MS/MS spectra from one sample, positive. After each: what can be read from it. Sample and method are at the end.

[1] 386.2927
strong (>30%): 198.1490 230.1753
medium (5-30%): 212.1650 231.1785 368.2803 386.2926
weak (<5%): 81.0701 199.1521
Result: Best ion formula, uncertain: C21H40NO5+. A better scan would help confirm this. Retention 228 s.
Peak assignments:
- 386.2926: C21H40NO5+ precursor
- 368.2803: C21H38NO4+
- 230.1753: C12H24NO3+
- 212.1650: C12H22NO2+
- 198.1490: C11H20NO2+
- 81.0701: C6H9+

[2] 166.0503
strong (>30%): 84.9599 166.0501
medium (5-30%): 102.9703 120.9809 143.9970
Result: Probably not a sample metabolite as such: calcium adduct ion, CaC2H12N3O3+. Retention 229 s.

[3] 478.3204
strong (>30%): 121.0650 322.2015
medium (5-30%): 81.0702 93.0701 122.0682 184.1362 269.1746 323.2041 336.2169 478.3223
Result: Fragments with one fitting formula: 93.0701 C7H9+, 81.0702 C6H9+. Retention 231 s.

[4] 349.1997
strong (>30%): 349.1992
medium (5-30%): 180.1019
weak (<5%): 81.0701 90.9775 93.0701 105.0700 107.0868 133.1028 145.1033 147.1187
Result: Best ion formula, uncertain: C20H29O5+. A better scan would help confirm this. Retention 234 s.

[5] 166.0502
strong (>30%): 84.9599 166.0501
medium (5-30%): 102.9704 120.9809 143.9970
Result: Probably not a sample metabolite as such: calcium adduct ion, CaC2H12N3O3+. Retention 235 s.

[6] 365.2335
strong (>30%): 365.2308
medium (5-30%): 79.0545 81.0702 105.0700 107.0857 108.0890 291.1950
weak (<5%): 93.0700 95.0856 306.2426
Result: Best ion formula, uncertain: C21H33O5+. Retention 236 s.
Peak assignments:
- 365.2308: C21H33O5+ precursor
- 291.1950: C18H27O3+
- 107.0857: C8H11+
- 105.0700: C8H9+
- 95.0856: C7H11+
- 93.0700: C7H9+
- 81.0702: C6H9+
- 79.0545: C6H7+

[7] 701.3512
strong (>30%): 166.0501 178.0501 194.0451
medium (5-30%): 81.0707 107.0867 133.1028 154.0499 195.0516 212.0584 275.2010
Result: Ranked ion formulas (unconfirmed): C40H47F2N4O5+ (score 0.60, explains 100%). Top candidate: [M+H]+ of C40H46F2N4O5. If C40H47F2N4O5+: fragment formulas: 154.0499 C7H8NO3+, 133.1028 C7H14FO+, 107.0867 C5H12FO+, 81.0707 C6H9+. Retention 237 s.

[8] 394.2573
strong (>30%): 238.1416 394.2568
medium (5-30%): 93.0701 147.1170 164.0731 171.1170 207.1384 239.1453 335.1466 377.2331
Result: Best ion formula, uncertain: C20H37NNaO5+. Another ion of the same compound would help confirm this. Retention 237 s.
Peak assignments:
- 394.2568: C20H37NNaO5+ precursor
- 238.1416: C11H21NNaO3+
- 207.1384: C13H19O2+
- 171.1170: C13H15+
- 147.1170: C11H15+
- 93.0701: C7H9+

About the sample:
Species: Zea mays
Instrument: Q-Exactive
Study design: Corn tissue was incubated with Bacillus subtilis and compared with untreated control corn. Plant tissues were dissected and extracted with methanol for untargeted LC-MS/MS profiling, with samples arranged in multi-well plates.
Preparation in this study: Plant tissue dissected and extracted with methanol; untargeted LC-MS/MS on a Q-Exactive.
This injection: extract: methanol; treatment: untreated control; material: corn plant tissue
Project: Corn-Bacillus Interaction V
Accession: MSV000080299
